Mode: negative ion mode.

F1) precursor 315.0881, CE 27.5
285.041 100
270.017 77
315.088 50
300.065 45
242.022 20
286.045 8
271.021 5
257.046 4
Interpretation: C17H15O6-; most likely C17H16O6 as [M-H]-. No structure assigned.
Assigned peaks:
257.046 = C14H9O5- (C3H6O lost)
285.041 = C15H9O6- (C2H6 lost)
300.065 = C16H12O6-•
315.088 = C17H15O6- precursor

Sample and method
Species named by the depositors: Lespedeza thunbergii subsp. Formosa
MS platform: Q Exactive
Project: Reference metabolome of Lespedeza thunbergii subsp. Formosa, several tissues, redundant spectra removed
